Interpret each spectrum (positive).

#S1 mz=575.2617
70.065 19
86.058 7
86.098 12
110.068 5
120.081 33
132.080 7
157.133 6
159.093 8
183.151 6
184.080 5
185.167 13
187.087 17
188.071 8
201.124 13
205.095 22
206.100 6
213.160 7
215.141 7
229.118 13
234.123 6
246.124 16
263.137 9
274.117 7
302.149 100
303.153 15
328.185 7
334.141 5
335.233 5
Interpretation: Best ion formula, uncertain: C30H35N6O6+. Retention time: 4.3 min.
Assigned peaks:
  m/z 70.065 C4H8N+
  m/z 120.081 C8H10N+
  m/z 132.080 C9H10N+
  m/z 157.133 C8H17N2O+
  m/z 184.080 C5H14NO6+
  m/z 187.087 C11H11N2O+
  m/z 188.071 C11H10NO2+
  m/z 213.160 C11H21N2O2+
  m/z 229.118 C10H17N2O4+
  m/z 234.123 C12H16N3O2+
  m/z 302.149 C16H20N3O3+
Structure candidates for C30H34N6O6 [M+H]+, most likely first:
  NC(CO)C(=O)NC(Cc1c[nH]c2ccccc12)C(=O)N1CCCC1C(=O)NC(Cc1c[nH]c2ccccc12)C(=O)O (in silico), p=0.10
  none of these, p=0.90

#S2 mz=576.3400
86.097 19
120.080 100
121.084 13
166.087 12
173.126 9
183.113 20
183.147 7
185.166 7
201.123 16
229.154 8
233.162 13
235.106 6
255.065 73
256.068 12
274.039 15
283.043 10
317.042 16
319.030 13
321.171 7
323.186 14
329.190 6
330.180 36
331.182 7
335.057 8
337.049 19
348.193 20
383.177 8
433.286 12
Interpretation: Likely formula C29H45N5O7 ([M+H]+, ion C29H46N5O7+). This scan alone may not settle the call. Retention time: 4.3 min.
Assigned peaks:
  m/z 86.097 C5H12N+
  m/z 120.080 C8H10N+
  m/z 183.113 C9H15N2O2+
  m/z 201.123 C9H17N2O3+
  m/z 229.154 C11H21N2O3+
  m/z 235.106 C12H15N2O3+
  m/z 255.065 C15H11O4+
  m/z 330.180 C18H24N3O3+
  m/z 348.193 C20H28O5+•
  m/z 433.286 C28H37N2O2+ loss of CH9N3O5

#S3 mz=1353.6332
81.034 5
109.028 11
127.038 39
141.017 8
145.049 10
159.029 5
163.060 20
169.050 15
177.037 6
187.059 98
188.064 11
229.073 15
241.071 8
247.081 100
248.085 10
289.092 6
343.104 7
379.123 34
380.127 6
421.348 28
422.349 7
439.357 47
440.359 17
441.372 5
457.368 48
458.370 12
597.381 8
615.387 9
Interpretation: Best ion formula, uncertain: C63H101O31+. Likely class: Organooxygen compounds. Retention time: 4.6 min.
Assigned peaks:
  m/z 81.034 C5H5O+
  m/z 109.028 C6H5O2+
  m/z 127.038 C6H7O3+
  m/z 141.017 C6H5O4+
  m/z 145.049 C6H9O4+
  m/z 159.029 C6H7O5+
  m/z 163.060 C6H11O5+
  m/z 169.050 C8H9O4+
  m/z 187.059 C8H11O5+
  m/z 241.071 C11H13O6+
  m/z 247.081 C10H15O7+
  m/z 289.092 C12H17O8+
  m/z 379.123 C15H23O11+
  m/z 439.357 C30H47O2+
  m/z 441.372 C30H49O2+
  m/z 457.368 C30H49O3+

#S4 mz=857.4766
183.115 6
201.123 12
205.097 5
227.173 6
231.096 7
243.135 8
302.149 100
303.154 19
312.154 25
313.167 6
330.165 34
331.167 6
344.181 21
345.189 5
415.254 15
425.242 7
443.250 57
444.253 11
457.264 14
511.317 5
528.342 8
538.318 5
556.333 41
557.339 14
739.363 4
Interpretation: Best ion formula, uncertain: C42H65N8O11+. Retention time: 4.5 min.
Assigned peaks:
  m/z 201.123 C9H17N2O3+
  m/z 205.097 C11H13N2O2+
  m/z 227.173 C8H19N8+
  m/z 243.135 C12H15N6+
  m/z 302.149 C16H20N3O3+
  m/z 312.154 C14H22N3O5+
  m/z 538.318 C21H44N7O9+
  m/z 556.333 C26H46N5O8+
  m/z 739.363 C37H51N6O10+ loss of C5H14N2O

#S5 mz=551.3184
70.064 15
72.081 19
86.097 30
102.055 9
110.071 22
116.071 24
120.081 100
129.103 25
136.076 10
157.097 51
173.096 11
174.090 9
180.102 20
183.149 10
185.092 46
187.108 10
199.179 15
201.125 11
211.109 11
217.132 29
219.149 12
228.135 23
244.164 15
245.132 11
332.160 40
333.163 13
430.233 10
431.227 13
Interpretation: Best ion formula, uncertain: C26H43N6O7+. This spectrum alone may not be enough to confirm it. Retention time: 3.9 min.
Assigned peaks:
  m/z 70.064 C4H8N+
  m/z 72.081 C4H10N+
  m/z 86.097 C5H12N+
  m/z 102.055 C4H8NO2+
  m/z 110.071 C5H8N3+
  m/z 116.071 C5H10NO2+
  m/z 120.081 C8H10N+
  m/z 129.103 C6H13N2O+
  m/z 136.076 C8H10NO+
  m/z 157.097 C7H13N2O2+
  m/z 173.096 C12H13O+
  m/z 174.090 C11H12NO+
  m/z 180.102 C10H14NO2+
  m/z 183.149 C10H19N2O+
  m/z 185.092 C8H13N2O3+
  m/z 187.108 C8H15N2O3+
  m/z 201.125 C12H15N3+•
  m/z 211.109 C13H13N3+•
  m/z 219.149 C13H19N2O+
  m/z 245.132 C19H17+
  m/z 332.160 C17H22N3O4+
  m/z 430.233 C23H32N3O5+ loss of C3H11N3O2
  m/z 431.227 C22H31N4O5+ loss of C4H12N2O2

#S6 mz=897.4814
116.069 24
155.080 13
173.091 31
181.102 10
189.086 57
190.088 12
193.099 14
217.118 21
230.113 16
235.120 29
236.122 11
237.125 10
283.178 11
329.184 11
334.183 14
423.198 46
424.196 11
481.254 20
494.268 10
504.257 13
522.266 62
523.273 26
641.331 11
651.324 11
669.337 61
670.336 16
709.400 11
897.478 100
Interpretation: Small ions: 173.091 C7H13N2O3+. Retention time: 4.0 min.

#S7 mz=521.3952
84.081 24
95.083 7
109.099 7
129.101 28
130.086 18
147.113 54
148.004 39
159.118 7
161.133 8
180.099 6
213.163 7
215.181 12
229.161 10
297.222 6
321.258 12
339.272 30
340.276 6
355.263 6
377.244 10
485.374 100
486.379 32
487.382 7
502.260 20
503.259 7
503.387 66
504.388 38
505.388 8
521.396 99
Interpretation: [M+H]+ of C30H52N2O5; probably Lys-DCA, CC(CCC(=O)NC(CCCCN)C(=O)O)C1CCC2C3CCC4CC(O)CCC4(C)C3CC(O)C12C or a near isomer. Retention time: 5.1 min.

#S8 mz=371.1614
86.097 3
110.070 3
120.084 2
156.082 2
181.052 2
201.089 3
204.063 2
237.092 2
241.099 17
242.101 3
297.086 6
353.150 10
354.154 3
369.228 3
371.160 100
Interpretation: Best ion formula, uncertain: C20H23N2O5+. This scan alone may not settle the call. Retention time: 4.2 min.

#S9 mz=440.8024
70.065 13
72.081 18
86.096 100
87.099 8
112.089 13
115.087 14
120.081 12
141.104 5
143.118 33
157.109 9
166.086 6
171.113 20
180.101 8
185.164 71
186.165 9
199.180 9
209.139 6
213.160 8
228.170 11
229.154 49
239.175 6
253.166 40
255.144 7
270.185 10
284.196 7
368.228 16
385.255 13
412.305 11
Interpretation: Small ions: 120.081 C8H10N+, 115.087 C5H11N2O+, 86.096 C5H12N+, 72.081 C4H10N+, 70.065 C4H8N+. Commonly read as 86.096 (leucine or isoleucine immonium), though other structures fit. Retention time: 4.2 min.

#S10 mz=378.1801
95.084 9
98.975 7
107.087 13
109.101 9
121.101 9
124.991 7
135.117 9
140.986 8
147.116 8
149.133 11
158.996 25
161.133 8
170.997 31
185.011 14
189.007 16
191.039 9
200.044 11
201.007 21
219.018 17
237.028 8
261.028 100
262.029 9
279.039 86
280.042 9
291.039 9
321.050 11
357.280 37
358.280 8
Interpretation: Small ions: 161.133 C12H17+, 149.133 C11H17+, 121.101 C9H13+, 109.101 C8H13+. Retention time: 5.4 min.

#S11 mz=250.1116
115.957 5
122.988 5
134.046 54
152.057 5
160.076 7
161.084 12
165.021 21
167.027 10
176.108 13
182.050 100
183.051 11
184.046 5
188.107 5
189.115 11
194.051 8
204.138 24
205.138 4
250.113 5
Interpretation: Tentatively N-(3-methylbut-2-enyl)-2-methylsulfanyl-7H-purin-6-amine, CSc1nc(NCC=C(C)C)c2[nH]cnc2n1 (C11H15N5S, [M+H]+). This scan alone may not settle the call. Retention time: 4.9 min.
Assigned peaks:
  m/z 134.046 C5H4N5+ loss of C6H12S
  m/z 182.050 C6H8N5S+ loss of C5H8
  m/z 250.113 C11H16N5S+ precursor
Structure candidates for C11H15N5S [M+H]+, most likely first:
  N-(3-methylbut-2-enyl)-2-methylsulfanyl-7H-purin-6-amine, CSc1nc(NCC=C(C)C)c2[nH]cnc2n1, p=0.61
  none of these, p=0.39

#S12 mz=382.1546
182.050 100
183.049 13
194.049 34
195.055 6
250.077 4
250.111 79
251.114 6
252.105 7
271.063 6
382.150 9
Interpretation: Likely CSc1nc(NCC=C(C)C)c2ncn(C3OC(CO)C(O)C3O)c2n1 (C16H23N5O4S, [M+H]+). Likely class: Purine nucleosides. Retention time: 4.9 min.
Assigned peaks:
  m/z 182.050 C6H8N5S+
  m/z 194.049 C7H8N5S+ loss of C9H16O4
  m/z 252.105 C13H18NO2S+ loss of C3H6N4O2
  m/z 382.150 C16H24N5O4S+ precursor
Structure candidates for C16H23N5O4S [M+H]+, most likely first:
  CSc1nc(NCC=C(C)C)c2ncn(C3OC(CO)C(O)C3O)c2n1, p=0.75
  none of these, p=0.25

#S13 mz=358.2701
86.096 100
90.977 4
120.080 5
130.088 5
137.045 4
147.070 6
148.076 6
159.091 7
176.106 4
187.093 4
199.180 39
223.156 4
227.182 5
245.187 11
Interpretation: Likely formula C18H35N3O4 ([M+H]+, ion C18H36N3O4+). Retention time: 3.9 min.
Assigned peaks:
  m/z 86.096 C5H12N+
  m/z 120.080 C8H10N+
  m/z 148.076 C9H10NO+
  m/z 159.091 C10H11N2+ loss of C8H25NO4
  m/z 176.106 C11H14NO+ loss of C7H22N2O3
  m/z 199.180 C11H23N2O+ loss of C7H13NO3
  m/z 245.187 C15H23N3+•
Structure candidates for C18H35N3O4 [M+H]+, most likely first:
  Leu-leu-leu, CC(C)CC(N)C(=O)NC(CC(C)C)C(=O)NC(CC(C)C)C(=O)O, p=0.15
  Ile-Ile-Ile, CCC(C)C(N)C(=O)NC(C(=O)NC(C(=O)O)C(C)CC)C(C)CC, p=0.04
  none of these, p=0.81

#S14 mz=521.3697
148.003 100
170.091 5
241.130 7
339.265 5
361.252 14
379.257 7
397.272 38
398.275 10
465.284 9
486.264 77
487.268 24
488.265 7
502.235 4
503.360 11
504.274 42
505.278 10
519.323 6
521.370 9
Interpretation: Likely formula C28H48N4O5 ([M+H]+, ion C28H49N4O5+). This scan alone may not settle the call. Retention time: 5.4 min.
Assigned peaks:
  m/z 170.091 C7H12N3O2+
  m/z 241.130 C10H17N4O3+
  m/z 339.265 C19H35N2O3+ loss of C9H14N2O2
  m/z 361.252 C26H33O+ loss of C2H16N4O4
  m/z 379.257 C21H35N2O4+ loss of C7H14N2O
  m/z 397.272 C26H37O3+ loss of C2H12N4O2
  m/z 503.360 C28H47N4O4+ loss of H2O
  m/z 521.370 C28H49N4O5+ precursor
Structure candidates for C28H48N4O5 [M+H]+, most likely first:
  CCCCCCC(O)CC=CCCCCCCCC(=O)NCCC(=O)NC(Cc1cncn1C)C(=O)O (in silico), p=0.13
  none of these, p=0.87

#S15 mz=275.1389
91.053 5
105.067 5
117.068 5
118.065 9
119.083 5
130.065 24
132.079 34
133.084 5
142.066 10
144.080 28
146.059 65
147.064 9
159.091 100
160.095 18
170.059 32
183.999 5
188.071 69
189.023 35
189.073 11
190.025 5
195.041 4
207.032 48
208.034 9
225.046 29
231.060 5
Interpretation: [M+H]+ of C15H18N2O3; a weak lead is C4:0 N-Acyl Tryptophan, CCCC(=O)NC(Cc1c[nH]c2ccccc12)C(=O)O or something close to it. This structure is predicted, not taken from a compound database. Likely class: Carboxylic acids and derivatives. Retention time: 4.4 min.
Assigned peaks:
  m/z 91.053 C7H7+ loss of C8H12N2O3
  m/z 118.065 C8H8N+ loss of C7H11NO3
  m/z 130.065 C9H8N+ loss of C6H11NO3
  m/z 142.066 C10H8N+ loss of C5H11NO3
  m/z 144.080 C10H10N+ loss of C5H9NO3
  m/z 146.059 C9H8NO+ loss of C6H11NO2
  m/z 159.091 C10H11N2+ loss of C5H8O3
  m/z 170.059 C11H8NO+ loss of C4H11NO2
  m/z 188.071 C11H10NO2+ loss of C4H9NO
Structure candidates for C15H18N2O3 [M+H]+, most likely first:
  C4:0 N-Acyl Tryptophan, CCCC(=O)NC(Cc1c[nH]c2ccccc12)C(=O)O (in silico), p=0.51
  3-(1H-indol-3-yl)-2-(2-methylpropanamido)propanoic acid, CC(C)C(=O)NC(Cc1c[nH]c2ccccc12)C(=O)O, p=0.11
  none of these, p=0.38

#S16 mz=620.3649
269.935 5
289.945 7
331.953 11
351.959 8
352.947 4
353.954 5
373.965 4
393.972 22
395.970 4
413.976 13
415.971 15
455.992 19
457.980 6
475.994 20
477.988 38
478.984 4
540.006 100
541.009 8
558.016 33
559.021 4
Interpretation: Composition C31H50N5O8+; not identified further. This scan alone may not settle the call. Some main peaks are unassigned, so the spectrum may be mixed. Retention time: 4.6 min.

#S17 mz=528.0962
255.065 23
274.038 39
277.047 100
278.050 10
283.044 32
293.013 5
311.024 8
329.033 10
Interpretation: Tentative formulas, best first: C19H23NNaO15+ (95% of fragment height). Retention time: 4.4 min.

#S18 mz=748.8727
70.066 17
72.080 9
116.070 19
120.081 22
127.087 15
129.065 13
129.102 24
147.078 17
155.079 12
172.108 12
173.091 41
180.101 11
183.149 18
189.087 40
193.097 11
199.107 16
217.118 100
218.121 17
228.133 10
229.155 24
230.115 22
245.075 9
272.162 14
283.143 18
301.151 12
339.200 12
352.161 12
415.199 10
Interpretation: Small ions: 173.091 C7H13N2O3+, 172.108 C7H14N3O2+, 129.102 C6H13N2O+, 129.065 C5H9N2O2+, 127.087 C6H11N2O+, 116.070 C5H10NO2+, 72.080 C4H10N+, 70.066 C4H8N+. Commonly read as 70.066 (proline immonium), though other structures fit. Retention time: 4.0 min.

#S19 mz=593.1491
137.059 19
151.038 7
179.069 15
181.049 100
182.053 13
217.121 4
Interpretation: Best ion formula, uncertain: C27H29O15+. Another ion of the same compound would help confirm this. Retention time: 4.1 min.
Assigned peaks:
  m/z 137.059 C8H9O2+
  m/z 151.038 C8H7O3+
  m/z 181.049 C9H9O4+
  m/z 217.121 C14H17O2+

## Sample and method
Sample origin: Acinonyx jubatus
Mass spectrometer: maXis
Health: healthy
Treatment: original diet (Special Beef)
Method: C18 positive ESI maXis
Material: feces
Dataset: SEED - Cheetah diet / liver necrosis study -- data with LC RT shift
